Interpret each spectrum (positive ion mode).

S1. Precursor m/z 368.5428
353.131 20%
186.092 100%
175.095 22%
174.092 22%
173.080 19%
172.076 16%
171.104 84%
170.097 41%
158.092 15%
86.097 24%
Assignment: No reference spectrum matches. No confident formula. Low-mass fragments fit 86.097 C5H12N+. Possible markers: 86.097 (leucine or isoleucine immonium). Elutes at 1237 s.

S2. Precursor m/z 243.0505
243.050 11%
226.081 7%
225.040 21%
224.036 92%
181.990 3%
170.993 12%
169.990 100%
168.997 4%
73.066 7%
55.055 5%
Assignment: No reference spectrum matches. No confident formula. Low-mass fragments fit 73.066 C4H9O+, 55.055 C4H7+. Elutes at 1238 s.

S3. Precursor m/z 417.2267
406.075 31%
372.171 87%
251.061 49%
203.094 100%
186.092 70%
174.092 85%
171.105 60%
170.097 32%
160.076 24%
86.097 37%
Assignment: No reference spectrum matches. No confident formula. Mass differences fit C2H7N to 372.171. Low-mass fragments fit 86.097 C5H12N+. Possible markers: 86.097 (leucine or isoleucine immonium). Elutes at 1238 s.

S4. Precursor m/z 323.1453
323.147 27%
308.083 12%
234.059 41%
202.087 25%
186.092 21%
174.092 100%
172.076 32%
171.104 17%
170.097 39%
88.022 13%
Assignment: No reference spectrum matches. No confident formula. Elutes at 1238 s.

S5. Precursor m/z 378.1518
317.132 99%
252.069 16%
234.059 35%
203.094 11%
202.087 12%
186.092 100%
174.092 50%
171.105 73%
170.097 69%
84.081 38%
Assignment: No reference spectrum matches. No confident formula. Low-mass fragments fit 84.081 C5H10N+. Possible markers: 84.081 (lysine or pipecolate immonium). Elutes at 1239 s.

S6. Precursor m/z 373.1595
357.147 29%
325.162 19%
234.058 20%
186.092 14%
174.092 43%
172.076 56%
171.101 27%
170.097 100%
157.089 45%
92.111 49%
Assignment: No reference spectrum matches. No confident formula. Elutes at 1239 s.

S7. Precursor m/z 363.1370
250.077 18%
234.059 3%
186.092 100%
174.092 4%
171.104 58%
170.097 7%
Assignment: Ion C18H23N2O4S+, likely [M+H]+ of C18H22N2O4S; structure open. Likely class: Naphthalenes. Elutes at 1239 s.
Assigned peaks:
  186.092 = C12H12NO+

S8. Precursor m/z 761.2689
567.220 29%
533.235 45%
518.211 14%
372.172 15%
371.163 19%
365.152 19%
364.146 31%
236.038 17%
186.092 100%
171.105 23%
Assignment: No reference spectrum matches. No confident formula. Elutes at 1239 s.

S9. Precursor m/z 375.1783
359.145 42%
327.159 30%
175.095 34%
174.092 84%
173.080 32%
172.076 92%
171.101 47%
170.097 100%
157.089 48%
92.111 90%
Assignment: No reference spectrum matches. No confident formula. Elutes at 1240 s.

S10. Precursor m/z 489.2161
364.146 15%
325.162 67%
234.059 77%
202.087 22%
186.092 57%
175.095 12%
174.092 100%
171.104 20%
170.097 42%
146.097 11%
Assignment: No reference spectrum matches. No confident formula. Low-mass fragments fit 146.097 C10H12N+. Elutes at 1240 s.

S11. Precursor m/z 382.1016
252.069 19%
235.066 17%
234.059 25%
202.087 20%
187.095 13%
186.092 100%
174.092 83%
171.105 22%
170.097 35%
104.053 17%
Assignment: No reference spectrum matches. No confident formula. Elutes at 1241 s.

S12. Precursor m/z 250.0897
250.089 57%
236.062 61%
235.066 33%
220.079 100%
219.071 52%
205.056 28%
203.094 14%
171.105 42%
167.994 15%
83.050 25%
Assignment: Ion C13H16NO2S+, likely [M+H]+ of C13H15NO2S; structure open. A better scan would help confirm this. Elutes at 1241 s.
Assigned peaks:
  250.089 = precursor
  235.066 = C12H13NO2S+•
  220.079 = C12H14NOS+
  219.071 = C12H13NOS+•
  205.056 = C11H11NOS+•
  203.094 = C12H13NO2+•
  83.050 = C5H7O+

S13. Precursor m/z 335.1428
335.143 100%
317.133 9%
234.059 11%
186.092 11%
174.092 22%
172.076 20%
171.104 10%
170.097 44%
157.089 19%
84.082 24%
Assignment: [M+H]+ of C17H22N2O3S; a weak lead is 1-[5-(dimethylamino)naphthalen-1-yl]sulfonylpiperidin-3-ol, CN(C)c1cccc2c(S(=O)(=O)N3CCCC(O)C3)cccc12 or something close to it. Likely class: Naphthalenes. Elutes at 1241 s.
Assigned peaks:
  335.143 = precursor
  317.133 = C17H21N2O2S+
  234.059 = C12H12NO2S+
  186.092 = C12H12NO+
  172.076 = C11H10NO+
  157.089 = C11H11N+•
  84.082 = C5H10N+
Structure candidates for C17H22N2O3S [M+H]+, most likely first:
  1-[5-(dimethylamino)naphthalen-1-yl]sulfonylpiperidin-3-ol, CN(C)c1cccc2c(S(=O)(=O)N3CCCC(O)C3)cccc12: 41%
  1-[5-(dimethylamino)naphthalen-1-yl]sulfonylpiperidin-4-ol, CN(C)c1cccc2c(S(=O)(=O)N3CCC(O)CC3)cccc12: 17%
  CN(C)c1cccc2c(S(=O)(=O)N3CCCC3CO)cccc12: 4%
  not listed: 38%

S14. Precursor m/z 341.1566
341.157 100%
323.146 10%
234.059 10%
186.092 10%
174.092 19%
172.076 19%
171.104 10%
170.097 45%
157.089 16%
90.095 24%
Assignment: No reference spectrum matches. No confident formula. Mass differences fit H2O to 323.146. Elutes at 1241 s.

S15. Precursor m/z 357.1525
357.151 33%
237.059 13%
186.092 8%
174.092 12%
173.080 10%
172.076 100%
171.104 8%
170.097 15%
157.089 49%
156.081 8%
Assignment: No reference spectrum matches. No confident formula. Low-mass fragments fit 156.081 C11H10N+. Elutes at 1241 s.

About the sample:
Source given for the study: environmental samples
Study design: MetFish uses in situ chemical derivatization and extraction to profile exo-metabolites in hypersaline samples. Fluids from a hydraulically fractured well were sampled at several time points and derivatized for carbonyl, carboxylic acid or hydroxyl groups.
Material: fracking fluid
Method: amino acid targeted analysis
Dataset: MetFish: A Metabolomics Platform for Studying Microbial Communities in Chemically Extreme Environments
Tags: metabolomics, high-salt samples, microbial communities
